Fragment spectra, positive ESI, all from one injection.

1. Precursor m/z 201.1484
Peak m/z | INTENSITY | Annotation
127.1106 | 40 | C8H15O+
128.1148 | 17 | 
145.1213 | 23 | C8H17O2+
184.0969 | 19 | 
201.1479 | 100 | precursor
-> Likely formula C11H20O3 ([M+H]+, ion C11H21O3+). RT 4.2 min.
Candidates for C11H20O3 [M+H]+, with the chance of each: oxetan-3-yl octanoate, CCCCCCCC(=O)OC1COC1 (0.28); propanoyl octanoate, CCCCCCCC(=O)OC(=O)CC (0.05); other (0.67)

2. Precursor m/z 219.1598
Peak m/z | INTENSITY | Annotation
107.0866 | 7 | C8H11+
127.1116 | 93 | C8H15O+
128.1165 | 11 | 
145.1241 | 12 | 
146.1306 | 7 | 
167.1089 | 8 | 
186.1541 | 4 | 
201.1465 | 100 | C11H21O3+
202.1538 | 13 | 
219.1588 | 5 | precursor
-> Tentatively the lipid MG 8:0 (C11H22O4, [M+H]+). RT 4.2 min.

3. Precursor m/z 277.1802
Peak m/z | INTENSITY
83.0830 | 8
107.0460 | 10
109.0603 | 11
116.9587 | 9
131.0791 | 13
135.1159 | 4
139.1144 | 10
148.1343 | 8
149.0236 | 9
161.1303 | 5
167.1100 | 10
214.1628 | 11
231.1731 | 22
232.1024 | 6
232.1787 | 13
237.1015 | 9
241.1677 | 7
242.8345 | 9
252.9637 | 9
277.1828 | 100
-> Composition C17H25O3+; not identified further. A better scan would help confirm this. RT 4.3 min.

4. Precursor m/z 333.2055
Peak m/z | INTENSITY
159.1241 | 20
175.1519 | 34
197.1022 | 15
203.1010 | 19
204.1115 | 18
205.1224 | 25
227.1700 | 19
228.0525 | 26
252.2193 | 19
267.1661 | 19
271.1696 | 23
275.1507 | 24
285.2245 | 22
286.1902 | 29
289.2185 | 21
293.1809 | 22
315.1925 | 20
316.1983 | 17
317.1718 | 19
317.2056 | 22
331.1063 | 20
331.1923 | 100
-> Ion formula probably C20H29O4+. RT 4.3 min.

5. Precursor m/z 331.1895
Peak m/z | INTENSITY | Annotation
149.0587 | 25 | C9H9O2+
164.1103 | 11 | 
171.1219 | 19 | 
183.1145 | 17 | C14H15+
185.1072 | 4 | 
203.1064 | 18 | C13H15O2+
205.1239 | 25 | C13H17O2+
227.1447 | 11 | C16H19O+
245.2374 | 20 | 
246.9237 | 13 | 
250.1336 | 5 | 
254.8709 | 18 | 
257.1882 | 25 | C18H25O+
267.9662 | 14 | 
269.1848 | 16 | 
287.1970 | 24 | C19H27O2+
289.2015 | 17 | 
303.1968 | 16 | C19H27O3+
314.2632 | 11 | 
331.1894 | 100 | precursor
-> Ion formula probably C20H27O4+. A better scan would help confirm this. RT 4.4 min.

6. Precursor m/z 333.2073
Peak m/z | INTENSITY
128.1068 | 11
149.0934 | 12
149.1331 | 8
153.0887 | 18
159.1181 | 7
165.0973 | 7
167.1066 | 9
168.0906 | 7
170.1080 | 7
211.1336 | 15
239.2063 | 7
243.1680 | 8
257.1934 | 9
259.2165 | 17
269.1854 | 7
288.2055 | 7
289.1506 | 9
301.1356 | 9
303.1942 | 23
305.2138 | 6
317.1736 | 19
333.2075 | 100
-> Ion formula probably C20H29O4+. A better scan would help confirm this. RT 4.4 min.

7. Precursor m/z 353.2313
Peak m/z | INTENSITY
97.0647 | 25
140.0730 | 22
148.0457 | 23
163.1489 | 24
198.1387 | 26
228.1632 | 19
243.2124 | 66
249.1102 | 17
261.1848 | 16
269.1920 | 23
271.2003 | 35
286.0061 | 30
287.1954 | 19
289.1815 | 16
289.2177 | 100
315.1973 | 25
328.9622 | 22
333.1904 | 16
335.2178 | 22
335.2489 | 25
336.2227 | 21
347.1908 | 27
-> Likely formula C20H32O5 ([M+H]+, ion C20H33O5+). RT 4.4 min.

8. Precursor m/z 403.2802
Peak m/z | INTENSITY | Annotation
254.2124 | 3 | 
270.2428 | 100 | C16H32NO2+
270.3111 | 4 | 
271.2450 | 22 | 
272.2432 | 4 | 
403.2834 | 12 | precursor
-> Ion formula probably C20H39N2O6+. RT 4.5 min.
Candidates for C20H38N2O6 [M+H]+, with the chance of each: CCCCCCCCCCCC(=O)N(CCO)CCN(CC(=O)O)CC(=O)O (0.43); other (0.57)

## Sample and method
Organism: Homo sapiens
Instrument: maXis
Preparation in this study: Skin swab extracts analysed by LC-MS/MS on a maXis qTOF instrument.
Material: skin swab extract
Title: skin swabs
Repository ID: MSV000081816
